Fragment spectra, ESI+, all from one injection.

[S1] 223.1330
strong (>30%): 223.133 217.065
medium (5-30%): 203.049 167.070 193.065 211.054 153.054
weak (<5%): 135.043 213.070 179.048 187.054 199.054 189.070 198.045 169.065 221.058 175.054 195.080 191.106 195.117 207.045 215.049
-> The ion is C13H19O3+. This scan alone may not settle the call. Eluted at 9.1 min.

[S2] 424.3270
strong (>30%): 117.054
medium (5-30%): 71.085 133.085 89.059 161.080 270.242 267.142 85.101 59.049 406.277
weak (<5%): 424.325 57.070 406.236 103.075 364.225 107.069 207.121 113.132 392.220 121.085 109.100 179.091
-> [M+NH4]+ of C21H42O7; a weak lead is CCCCCCCCCCOCCOCCOCCOCCOCC(=O)OC or something close to it. Class: Carboxylic acids and derivatives. Eluted at 10.0 min.
Fragment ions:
  59.049 C3H7O+
  71.085 C5H11+
  85.101 C6H13+
  89.059 C4H9O2+
  117.054 C5H9O3+
  133.085 C6H13O3+
  161.080 C7H13O4+
  267.142 C11H23O7+
  424.325 C21H46NO7+ precursor
Candidates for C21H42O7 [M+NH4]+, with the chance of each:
  CCCCCCCCCCOCCOCCOCCOCCOCC(=O)OC (0.70)
  other (0.30)

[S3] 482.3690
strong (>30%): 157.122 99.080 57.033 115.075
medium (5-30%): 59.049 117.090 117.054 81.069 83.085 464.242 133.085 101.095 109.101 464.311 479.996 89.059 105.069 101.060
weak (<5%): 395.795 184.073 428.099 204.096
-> C24H52NO8+; most likely C24H48O8 as [M+NH4]+. No structure assigned. Eluted at 8.8 min.
Fragment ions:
  57.033 C3H5O+
  59.049 C3H7O+
  81.069 C6H9+
  83.085 C6H11+
  89.059 C4H9O2+
  99.080 C6H11O+
  101.060 C5H9O2+
  101.095 C6H13O+
  105.069 C8H9+
  109.101 C8H13+
  115.075 C6H11O2+
  117.054 C5H9O3+
  117.090 C6H13O2+
  133.085 C6H13O3+
  157.122 C9H17O2+
Candidates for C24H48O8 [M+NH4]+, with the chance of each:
  C=CCOCC(C)OCC(C)OCC(C)OCC(C)OCC(C)OCC(C)OCC(C)O (in silico) (0.22)
  other (0.78)

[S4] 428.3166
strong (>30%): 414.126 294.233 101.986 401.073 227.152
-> Ion formula probably C27H42NO3+. Eluted at 8.6 min.

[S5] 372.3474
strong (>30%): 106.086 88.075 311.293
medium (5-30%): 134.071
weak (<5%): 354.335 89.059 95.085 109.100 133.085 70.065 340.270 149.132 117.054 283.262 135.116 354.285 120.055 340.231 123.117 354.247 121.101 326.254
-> Likely N,N-bis(2-hydroxyethyl)octadecanamide, CCCCCCCCCCCCCCCCCC(=O)N(CCO)CCO or a close isomer (C22H45NO3, [M+H]+). Class: Fatty Acyls. Eluted at 10.7 min.
Fragment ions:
  88.075 C4H10NO+
  106.086 C4H12NO2+
  311.293 C20H39O2+ loss of C2H7NO
  354.335 C22H44NO2+ loss of H2O
Candidates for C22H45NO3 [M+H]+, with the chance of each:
  N,N-bis(2-hydroxyethyl)octadecanamide, CCCCCCCCCCCCCCCCCC(=O)N(CCO)CCO (0.75)
  other (0.25)

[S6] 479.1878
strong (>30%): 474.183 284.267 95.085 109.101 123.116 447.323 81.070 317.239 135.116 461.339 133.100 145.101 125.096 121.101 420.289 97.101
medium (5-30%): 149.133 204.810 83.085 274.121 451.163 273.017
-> Low-mass fragments fit 145.101 C11H13+, 135.116 C10H15+, 133.100 C10H13+, 125.096 C8H13O+, 123.116 C9H15+, 121.101 C9H13+, 109.101 C8H13+, 97.101 C7H13+, 95.085 C7H11+, 83.085 C6H11+, 81.070 C6H9+. Eluted at 11.0 min.

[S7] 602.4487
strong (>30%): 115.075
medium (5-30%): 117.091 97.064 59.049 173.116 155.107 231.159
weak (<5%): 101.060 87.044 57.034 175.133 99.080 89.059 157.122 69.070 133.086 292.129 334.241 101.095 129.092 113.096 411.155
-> Ion formula probably C29H64NO11+. Eluted at 9.0 min.
Fragment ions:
  57.034 C3H5O+
  59.049 C3H7O+
  87.044 C4H7O2+
  97.064 C6H9O+
  99.080 C6H11O+
  101.060 C5H9O2+
  115.075 C6H11O2+
  117.091 C6H13O2+
  155.107 C9H15O2+
  173.116 C9H17O3+
  175.133 C9H19O3+
  231.159 C12H23O4+
Candidates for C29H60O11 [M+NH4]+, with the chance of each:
  CC(O)COC(C)COC(C)COC(C)COC(C)COC(C)COC(C)COC(C)COC(C)COCCO (in silico) (0.06)
  CC(CO)OCC(C)OCC(C)OCC(C)OCC(C)OCC(C)OCC(C)OCC(C)OCC(C)OCCO (in silico) (0.05)
  CCOCC(O)COC(C)COC(C)COC(C)COC(C)COC(C)COC(C)COC(C)COC(C)CO (0.04)
  CC(O)COC(C)COC(C)COC(C)COC(C)COC(C)COC(C)COC(C)COC(C)COC(C)O (in silico) (0.03)
  other (0.82)

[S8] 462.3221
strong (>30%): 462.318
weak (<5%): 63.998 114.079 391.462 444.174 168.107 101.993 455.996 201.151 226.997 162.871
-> The ion is C27H44NO5+. This scan alone may not settle the call. Eluted at 8.2 min.

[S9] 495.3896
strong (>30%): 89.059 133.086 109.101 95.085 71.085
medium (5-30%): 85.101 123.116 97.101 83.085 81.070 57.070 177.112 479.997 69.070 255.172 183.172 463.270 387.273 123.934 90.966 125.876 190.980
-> C26H55O8+; most likely C26H54O8 as [M+H]+. No structure assigned. Eluted at 10.1 min.
Fragment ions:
  57.070 C4H9+
  69.070 C5H9+
  71.085 C5H11+
  81.070 C6H9+
  83.085 C6H11+
  85.101 C6H13+
  89.059 C4H9O2+
  95.085 C7H11+
  97.101 C7H13+
  109.101 C8H13+
  123.116 C9H15+
  133.086 C6H13O3+
  177.112 C8H17O4+
Candidates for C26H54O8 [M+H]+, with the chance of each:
  Dodecylheptaglycol, CCCCCCCCCCCCOCCOCCOCCOCCOCCOCCOCCO (0.10)
  CCCCCCCCCCCCC(O)COCCOCCOCCOCCOCCOCCO (0.08)
  other (0.82)

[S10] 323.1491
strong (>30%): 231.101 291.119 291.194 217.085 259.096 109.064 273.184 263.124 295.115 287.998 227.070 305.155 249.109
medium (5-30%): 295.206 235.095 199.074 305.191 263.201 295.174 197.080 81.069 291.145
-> Ion formula probably C17H23O6+. Eluted at 8.4 min.

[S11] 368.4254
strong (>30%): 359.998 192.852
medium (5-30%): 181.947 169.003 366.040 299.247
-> Ion formula probably C25H54N+. Eluted at 10.7 min.

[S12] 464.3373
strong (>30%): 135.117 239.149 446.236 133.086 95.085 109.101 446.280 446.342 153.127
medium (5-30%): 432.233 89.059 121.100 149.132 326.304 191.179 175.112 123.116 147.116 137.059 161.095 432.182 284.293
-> Ion formula probably C27H46NO5+. Eluted at 8.7 min.
Fragment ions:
  95.085 C7H11+
  109.101 C8H13+
  121.100 C9H13+
  123.116 C9H15+
  135.117 C10H15+
  137.059 C8H9O2+
  147.116 C11H15+
  149.132 C11H17+
  153.127 C10H17O+
  161.095 C11H13O+
  191.179 C14H23+
  284.293 C18H38NO+
  326.304 C20H40NO2+

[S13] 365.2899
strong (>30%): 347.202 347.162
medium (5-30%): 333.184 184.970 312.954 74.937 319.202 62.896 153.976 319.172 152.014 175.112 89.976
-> Ion formula probably C19H41O6+. This scan alone may not settle the call. Eluted at 8.7 min.

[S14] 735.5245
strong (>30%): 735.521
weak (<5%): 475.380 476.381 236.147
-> Ion formula probably C37H76NaO12+. Another ion of the same compound would help confirm this. Eluted at 10.5 min.

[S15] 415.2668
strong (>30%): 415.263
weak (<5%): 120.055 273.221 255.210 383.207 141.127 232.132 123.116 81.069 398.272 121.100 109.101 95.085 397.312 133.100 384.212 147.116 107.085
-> Low-mass fragments fit 147.116 C11H15+, 141.127 C9H17O+, 133.100 C10H13+, 123.116 C9H15+, 121.100 C9H13+, 120.055 C6H6N3+, 109.101 C8H13+, 107.085 C8H11+, 81.069 C6H9+. Eluted at 9.7 min.

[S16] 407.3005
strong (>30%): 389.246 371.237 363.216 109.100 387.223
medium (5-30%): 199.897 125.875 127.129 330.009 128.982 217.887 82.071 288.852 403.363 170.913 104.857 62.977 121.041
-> Ion formula probably C21H43O7+. Another ion of the same compound would help confirm this. Eluted at 8.3 min.

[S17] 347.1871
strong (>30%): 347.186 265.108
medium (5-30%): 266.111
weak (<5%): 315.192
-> Ion formula probably C20H27O5+. This scan alone may not settle the call. Eluted at 9.3 min.

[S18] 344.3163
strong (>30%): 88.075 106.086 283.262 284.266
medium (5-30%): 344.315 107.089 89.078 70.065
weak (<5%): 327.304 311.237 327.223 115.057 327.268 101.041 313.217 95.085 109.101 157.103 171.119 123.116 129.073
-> [M+H]+ of C20H41NO3; a weak lead is N,N-bis(2-hydroxyethyl)hexadecanamide, CCCCCCCCCCCCCCCC(=O)N(CCO)CCO or something close to it. Class: Fatty Acyls. Eluted at 10.1 min.
Fragment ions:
  70.065 C4H8N+
  88.075 C4H10NO+
  106.086 C4H12NO2+
  283.262 C18H35O2+ loss of C2H7NO
  344.315 C20H42NO3+ precursor
Candidates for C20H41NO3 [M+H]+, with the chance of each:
  N,N-bis(2-hydroxyethyl)hexadecanamide, CCCCCCCCCCCCCCCC(=O)N(CCO)CCO (0.38)
  2-(2-hydroxyethylamino)ethyl hexadecanoate, CCCCCCCCCCCCCCCC(=O)OCCNCCO (in silico) (0.04)
  other (0.58)

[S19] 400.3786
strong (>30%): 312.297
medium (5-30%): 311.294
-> Ion formula probably C24H50NO3+. Much of the strong signal is not assigned to this ion. Eluted at 9.7 min.

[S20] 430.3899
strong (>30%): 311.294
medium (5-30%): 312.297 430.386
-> Ion formula probably C25H52NO4+. Eluted at 9.6 min.
Fragment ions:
  311.294 C20H39O2+
  430.386 C25H52NO4+ precursor
Candidates, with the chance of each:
  bis(2-hydroxyethyl)-methyl-(2-octadecanoyloxyethyl)azanium, CCCCCCCCCCCCCCCCCC(=O)OCC[N+](C)(CCO)CCO as [M]+ (0.23)
  2-(2-prop-2-enoxyethoxy)ethyl octadecanoate, C=CCOCCOCCOC(=O)CCCCCCCCCCCCCCCCC as [M+NH4]+ (0.07)
  other (0.70)

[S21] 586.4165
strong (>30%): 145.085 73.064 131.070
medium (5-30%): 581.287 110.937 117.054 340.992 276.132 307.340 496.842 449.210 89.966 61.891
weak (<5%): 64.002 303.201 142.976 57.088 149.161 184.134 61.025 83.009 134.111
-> C28H60NO11+; most likely C28H56O11 as [M+NH4]+. No structure assigned. This scan alone may not settle the call. Eluted at 8.8 min.
Fragment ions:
  73.064 C4H9O+
  117.054 C5H9O3+
  131.070 C6H11O3+
  145.085 C7H13O3+

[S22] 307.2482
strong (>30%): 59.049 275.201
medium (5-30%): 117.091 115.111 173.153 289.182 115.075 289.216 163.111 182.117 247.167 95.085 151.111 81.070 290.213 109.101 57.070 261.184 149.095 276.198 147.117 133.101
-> C16H35O5+; most likely C16H34O5 as [M+H]+. No structure assigned. Eluted at 8.2 min.
Fragment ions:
  57.070 C4H9+
  59.049 C3H7O+
  81.070 C6H9+
  95.085 C7H11+
  109.101 C8H13+
  115.075 C6H11O2+
  115.111 C7H15O+
  117.091 C6H13O2+
  133.101 C10H13+
  147.117 C11H15+
  149.095 C10H13O+
  151.111 C10H15O+
  163.111 C11H15O+
  173.153 C10H21O2+
Candidates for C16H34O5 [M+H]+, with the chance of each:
  CCCCOCC(C)OCC(C)OCC(C)OCC(C)O (0.21)
  3-[3-[3-(3-butoxypropoxy)propoxy]propoxy]propan-1-ol, CCCCOCCCOCCCOCCCOCCCO (0.06)
  2-[2-[2-(2-butoxypropoxy)propoxy]propoxy]propan-1-ol, CCCCOC(C)COC(C)COC(C)COC(C)CO (0.04)
  2-[2-[2-(2-butan-2-yloxypropoxy)propoxy]propoxy]propan-1-ol, CCC(C)OC(C)COC(C)COC(C)COC(C)CO (0.03)
  other (0.66)

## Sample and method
Source given for the study: environmental samples
MS platform: LTQ Orbitrap Elite
Material: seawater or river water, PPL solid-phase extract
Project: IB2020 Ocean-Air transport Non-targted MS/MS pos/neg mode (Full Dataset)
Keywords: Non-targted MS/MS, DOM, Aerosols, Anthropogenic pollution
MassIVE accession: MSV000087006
